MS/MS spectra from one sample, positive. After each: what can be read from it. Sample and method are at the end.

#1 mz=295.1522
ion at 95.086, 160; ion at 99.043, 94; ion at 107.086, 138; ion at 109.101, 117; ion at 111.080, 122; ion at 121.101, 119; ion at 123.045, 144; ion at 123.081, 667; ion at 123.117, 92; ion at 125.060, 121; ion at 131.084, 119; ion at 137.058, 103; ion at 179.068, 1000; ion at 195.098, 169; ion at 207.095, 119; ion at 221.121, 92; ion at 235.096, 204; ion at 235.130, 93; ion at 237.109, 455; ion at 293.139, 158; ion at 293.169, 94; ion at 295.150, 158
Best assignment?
By mass alone: 125.060 C7H9O2+, 123.117 C9H15+, 111.080 C7H11O+, 109.101 C8H13+, 95.086 C7H11+. Elutes at 11.3 min.

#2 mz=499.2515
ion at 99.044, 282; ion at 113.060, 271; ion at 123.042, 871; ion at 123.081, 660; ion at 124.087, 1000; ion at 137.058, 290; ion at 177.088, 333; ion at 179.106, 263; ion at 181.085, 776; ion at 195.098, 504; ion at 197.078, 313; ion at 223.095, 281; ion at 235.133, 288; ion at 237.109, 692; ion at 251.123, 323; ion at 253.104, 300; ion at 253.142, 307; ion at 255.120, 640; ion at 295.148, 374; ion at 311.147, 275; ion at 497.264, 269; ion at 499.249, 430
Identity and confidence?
Main product ions: 253.142 C12H22NaO4+, 253.104 C11H18NaO5+, 99.044 C5H7O2+. Ion formula probably C23H40NaO10+. Elutes at 10.3 min.

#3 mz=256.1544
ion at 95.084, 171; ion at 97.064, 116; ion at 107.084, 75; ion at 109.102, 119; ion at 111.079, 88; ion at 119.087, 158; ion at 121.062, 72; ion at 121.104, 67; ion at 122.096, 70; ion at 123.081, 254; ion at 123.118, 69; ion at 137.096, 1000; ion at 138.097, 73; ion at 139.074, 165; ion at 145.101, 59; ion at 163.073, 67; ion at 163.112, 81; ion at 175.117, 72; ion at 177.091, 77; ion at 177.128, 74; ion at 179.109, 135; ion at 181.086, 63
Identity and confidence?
Ion formula probably C13H22NO4+. This spectrum alone may not be enough to confirm it. Elutes at 9.3 min.

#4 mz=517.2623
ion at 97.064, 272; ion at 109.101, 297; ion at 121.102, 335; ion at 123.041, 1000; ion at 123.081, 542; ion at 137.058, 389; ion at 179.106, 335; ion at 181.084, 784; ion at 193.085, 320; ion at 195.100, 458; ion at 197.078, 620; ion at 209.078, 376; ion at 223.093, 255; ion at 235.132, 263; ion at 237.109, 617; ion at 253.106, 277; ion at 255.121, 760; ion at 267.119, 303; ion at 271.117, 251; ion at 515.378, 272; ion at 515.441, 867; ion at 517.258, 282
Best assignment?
By mass alone: 109.101 C8H13+, 97.064 C6H9O+. Elutes at 9.8 min.

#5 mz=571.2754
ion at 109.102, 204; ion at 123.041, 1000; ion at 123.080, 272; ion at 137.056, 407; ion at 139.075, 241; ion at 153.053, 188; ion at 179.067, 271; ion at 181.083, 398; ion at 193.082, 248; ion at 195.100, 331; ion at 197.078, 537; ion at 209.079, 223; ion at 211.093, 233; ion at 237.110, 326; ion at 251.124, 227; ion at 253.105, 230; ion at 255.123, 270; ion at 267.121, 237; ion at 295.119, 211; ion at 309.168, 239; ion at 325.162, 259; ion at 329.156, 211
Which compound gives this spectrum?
By mass alone: 139.075 C8H11O2+, 109.102 C8H13+. Elutes at 7.3 min.

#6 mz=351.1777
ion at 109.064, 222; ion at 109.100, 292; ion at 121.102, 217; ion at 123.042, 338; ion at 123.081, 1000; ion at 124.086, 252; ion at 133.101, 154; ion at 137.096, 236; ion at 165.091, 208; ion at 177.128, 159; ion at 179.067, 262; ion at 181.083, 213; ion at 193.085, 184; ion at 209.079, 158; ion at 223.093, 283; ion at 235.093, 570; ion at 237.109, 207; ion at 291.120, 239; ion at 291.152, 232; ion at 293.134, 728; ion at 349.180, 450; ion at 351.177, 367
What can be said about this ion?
Ion formula probably C17H28NaO6+. This spectrum alone may not be enough to confirm it. Elutes at 10.4 min.

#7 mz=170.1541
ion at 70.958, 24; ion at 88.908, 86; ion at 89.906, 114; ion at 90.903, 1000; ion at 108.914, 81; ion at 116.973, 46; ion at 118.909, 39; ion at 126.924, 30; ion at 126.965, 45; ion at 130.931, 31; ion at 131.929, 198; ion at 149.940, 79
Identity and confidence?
Likely inorganic or metal-containing ion. Elutes at 12.2 min.

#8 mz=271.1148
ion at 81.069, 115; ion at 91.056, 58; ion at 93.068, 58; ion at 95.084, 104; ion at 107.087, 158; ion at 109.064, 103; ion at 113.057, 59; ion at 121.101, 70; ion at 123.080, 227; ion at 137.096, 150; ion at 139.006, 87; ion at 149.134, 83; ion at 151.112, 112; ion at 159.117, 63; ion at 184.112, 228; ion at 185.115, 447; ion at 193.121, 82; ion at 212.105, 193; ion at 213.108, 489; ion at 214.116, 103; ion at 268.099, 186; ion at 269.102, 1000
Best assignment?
Precursor loses C3H2O3 to 185.115. By mass alone: 159.117 C12H15+. Elutes at 5.5 min.

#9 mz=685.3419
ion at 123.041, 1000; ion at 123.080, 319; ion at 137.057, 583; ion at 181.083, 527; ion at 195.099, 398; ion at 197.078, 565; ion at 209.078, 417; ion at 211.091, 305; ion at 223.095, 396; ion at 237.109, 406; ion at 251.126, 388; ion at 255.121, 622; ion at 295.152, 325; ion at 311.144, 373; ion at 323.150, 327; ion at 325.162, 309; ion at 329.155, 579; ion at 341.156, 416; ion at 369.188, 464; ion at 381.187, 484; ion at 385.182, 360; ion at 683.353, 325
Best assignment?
No confident match or formula. Elutes at 9.3 min.

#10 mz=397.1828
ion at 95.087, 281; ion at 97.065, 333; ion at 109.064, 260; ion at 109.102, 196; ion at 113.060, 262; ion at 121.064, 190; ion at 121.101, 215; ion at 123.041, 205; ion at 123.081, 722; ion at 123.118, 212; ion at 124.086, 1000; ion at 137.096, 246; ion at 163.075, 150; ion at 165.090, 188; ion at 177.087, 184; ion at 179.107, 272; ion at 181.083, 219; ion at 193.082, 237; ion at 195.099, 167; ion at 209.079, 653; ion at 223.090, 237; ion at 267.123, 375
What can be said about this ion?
By mass alone: 113.060 C6H9O2+. Elutes at 10.8 min.

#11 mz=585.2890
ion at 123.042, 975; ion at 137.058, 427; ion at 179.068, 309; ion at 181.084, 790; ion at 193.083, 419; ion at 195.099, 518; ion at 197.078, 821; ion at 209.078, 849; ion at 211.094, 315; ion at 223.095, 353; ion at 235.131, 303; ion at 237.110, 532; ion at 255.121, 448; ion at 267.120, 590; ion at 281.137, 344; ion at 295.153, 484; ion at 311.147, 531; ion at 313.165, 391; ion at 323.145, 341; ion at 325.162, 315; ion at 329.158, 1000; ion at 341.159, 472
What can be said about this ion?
Ranked ion formulas (unconfirmed): C27H46NaO12+ (score 0.08, explains 92%). Elutes at 12.1 min.

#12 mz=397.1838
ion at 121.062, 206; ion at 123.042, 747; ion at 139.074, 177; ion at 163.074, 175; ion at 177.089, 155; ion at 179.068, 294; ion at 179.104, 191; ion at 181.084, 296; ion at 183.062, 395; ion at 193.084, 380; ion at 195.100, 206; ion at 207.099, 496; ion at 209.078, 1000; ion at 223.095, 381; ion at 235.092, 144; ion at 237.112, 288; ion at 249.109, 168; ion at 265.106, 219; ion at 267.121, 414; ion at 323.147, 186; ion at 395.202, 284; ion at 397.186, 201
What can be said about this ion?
C18H30NaO8+; most likely C18H30O8 as [M+Na]+. No structure assigned. This scan alone may not settle the call. Elutes at 11.9 min.

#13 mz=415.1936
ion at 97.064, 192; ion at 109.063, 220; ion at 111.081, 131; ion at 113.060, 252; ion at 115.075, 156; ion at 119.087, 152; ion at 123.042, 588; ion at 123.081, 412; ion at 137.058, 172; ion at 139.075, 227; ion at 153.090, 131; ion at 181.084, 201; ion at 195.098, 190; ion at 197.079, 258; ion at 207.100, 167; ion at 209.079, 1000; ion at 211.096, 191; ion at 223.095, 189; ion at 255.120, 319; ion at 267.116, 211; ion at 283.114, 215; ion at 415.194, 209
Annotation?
By mass alone: 115.075 C6H11O2+, 113.060 C6H9O2+, 97.064 C6H9O+. Elutes at 9.3 min.

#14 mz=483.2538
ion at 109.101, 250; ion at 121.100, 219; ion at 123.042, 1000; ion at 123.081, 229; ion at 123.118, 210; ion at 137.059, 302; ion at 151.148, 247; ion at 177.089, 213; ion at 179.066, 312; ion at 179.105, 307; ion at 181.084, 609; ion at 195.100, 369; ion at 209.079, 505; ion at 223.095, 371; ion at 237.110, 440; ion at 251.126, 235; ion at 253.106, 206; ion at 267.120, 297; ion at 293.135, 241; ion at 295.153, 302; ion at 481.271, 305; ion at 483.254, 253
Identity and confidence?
By mass alone: 151.148 C11H19+, 109.101 C8H13+. Elutes at 8.9 min.

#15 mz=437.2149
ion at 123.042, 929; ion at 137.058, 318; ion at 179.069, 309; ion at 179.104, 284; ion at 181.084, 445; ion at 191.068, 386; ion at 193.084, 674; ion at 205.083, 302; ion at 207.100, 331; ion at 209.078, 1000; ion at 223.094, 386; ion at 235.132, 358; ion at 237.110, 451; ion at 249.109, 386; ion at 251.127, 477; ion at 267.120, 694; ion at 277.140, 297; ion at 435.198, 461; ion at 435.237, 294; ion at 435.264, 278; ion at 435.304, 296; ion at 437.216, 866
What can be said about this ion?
No annotation. Elutes at 12.1 min.

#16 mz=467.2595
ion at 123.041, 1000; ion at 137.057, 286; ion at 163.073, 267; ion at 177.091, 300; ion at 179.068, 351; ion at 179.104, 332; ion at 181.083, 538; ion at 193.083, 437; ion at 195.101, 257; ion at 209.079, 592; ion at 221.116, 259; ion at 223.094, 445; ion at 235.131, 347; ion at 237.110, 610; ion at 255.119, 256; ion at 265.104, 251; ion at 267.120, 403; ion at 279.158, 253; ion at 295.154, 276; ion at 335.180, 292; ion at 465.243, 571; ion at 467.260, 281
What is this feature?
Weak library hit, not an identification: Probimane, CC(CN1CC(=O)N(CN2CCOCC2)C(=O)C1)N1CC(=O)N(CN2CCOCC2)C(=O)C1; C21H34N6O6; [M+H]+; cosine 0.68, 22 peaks. Elutes at 11.8 min.

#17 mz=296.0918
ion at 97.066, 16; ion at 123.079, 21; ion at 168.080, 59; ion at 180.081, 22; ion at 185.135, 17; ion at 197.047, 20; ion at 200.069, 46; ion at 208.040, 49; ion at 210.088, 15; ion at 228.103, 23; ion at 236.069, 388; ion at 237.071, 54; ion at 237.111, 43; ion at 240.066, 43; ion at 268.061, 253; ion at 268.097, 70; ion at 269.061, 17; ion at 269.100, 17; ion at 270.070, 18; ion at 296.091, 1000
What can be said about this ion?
Precursor loses CO to 268.097, C2H4 to 268.061. Elutes at 2.2 min.

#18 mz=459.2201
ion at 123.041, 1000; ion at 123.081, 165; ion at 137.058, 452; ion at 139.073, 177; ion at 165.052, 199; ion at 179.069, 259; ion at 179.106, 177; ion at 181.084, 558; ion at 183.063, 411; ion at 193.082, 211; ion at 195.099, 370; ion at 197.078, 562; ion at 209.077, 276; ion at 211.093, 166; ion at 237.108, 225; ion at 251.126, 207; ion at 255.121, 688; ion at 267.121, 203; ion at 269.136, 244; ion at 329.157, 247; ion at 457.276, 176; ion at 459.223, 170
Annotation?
No confident match or formula. Elutes at 12.1 min.

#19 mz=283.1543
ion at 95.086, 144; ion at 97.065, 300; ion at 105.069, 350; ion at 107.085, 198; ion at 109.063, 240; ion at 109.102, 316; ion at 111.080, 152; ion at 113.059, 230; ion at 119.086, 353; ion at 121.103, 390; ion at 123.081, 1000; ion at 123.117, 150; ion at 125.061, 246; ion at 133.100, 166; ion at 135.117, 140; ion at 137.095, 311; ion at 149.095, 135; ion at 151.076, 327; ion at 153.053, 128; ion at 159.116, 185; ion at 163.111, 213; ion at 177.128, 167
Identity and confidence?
By mass alone: 135.117 C10H15+, 123.117 C9H15+, 113.059 C6H9O2+, 97.065 C6H9O+, 95.086 C7H11+. Elutes at 10.5 min.

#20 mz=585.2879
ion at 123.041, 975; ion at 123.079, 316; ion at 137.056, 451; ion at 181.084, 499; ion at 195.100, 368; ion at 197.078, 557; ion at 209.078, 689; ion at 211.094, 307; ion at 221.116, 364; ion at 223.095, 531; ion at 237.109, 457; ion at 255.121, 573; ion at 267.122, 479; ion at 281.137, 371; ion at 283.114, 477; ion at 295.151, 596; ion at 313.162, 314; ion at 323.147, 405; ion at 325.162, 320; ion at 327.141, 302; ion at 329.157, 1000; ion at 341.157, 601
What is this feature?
Not annotated. Elutes at 9.6 min.

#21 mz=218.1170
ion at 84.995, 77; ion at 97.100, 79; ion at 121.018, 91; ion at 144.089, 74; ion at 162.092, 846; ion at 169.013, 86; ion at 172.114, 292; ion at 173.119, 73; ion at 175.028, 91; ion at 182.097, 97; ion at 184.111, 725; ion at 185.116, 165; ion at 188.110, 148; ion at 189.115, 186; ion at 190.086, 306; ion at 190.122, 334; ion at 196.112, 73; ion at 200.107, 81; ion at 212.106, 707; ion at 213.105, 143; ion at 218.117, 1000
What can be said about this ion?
Precursor loses CO to 190.122, C2H4 to 190.086. Elutes at 5.6 min.

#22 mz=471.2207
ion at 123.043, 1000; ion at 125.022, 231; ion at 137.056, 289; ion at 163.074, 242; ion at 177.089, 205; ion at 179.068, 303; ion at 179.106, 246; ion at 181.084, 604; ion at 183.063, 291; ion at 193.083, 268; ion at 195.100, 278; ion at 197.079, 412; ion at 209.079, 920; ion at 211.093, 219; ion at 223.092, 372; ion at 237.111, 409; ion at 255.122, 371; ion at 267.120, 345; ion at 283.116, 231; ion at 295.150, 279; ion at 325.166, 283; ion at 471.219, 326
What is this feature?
Unassigned. Elutes at 12.0 min.

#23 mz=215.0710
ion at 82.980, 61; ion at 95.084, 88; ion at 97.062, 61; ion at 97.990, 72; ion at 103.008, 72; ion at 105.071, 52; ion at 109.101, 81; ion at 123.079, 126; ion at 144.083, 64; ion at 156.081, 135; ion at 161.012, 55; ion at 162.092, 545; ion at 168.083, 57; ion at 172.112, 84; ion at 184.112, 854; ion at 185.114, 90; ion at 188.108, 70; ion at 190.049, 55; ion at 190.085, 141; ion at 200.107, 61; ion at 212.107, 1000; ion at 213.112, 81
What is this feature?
Unknown. Elutes at 5.6 min.

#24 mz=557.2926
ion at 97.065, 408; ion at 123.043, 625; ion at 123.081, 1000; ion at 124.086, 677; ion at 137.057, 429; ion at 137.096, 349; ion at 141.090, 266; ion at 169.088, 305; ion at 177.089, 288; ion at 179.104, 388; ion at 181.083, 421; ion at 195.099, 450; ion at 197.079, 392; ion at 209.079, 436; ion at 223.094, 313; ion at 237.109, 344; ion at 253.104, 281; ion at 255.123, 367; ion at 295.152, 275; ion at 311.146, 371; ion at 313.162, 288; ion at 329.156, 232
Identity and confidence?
By mass alone: 97.065 C6H9O+. Elutes at 10.9 min.

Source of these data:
Acquired on: maXis
Preparation in this study: Plasma extracted with methanol, resuspended in 50% methanol; RP-HPLC C18 column, LC-MS/MS on maXis.
Method: RP-HPLC C18, LC-MS/MS, maXis
Material: standard mix
Run type: standard
Study: HE test - plasma - untargeted MS
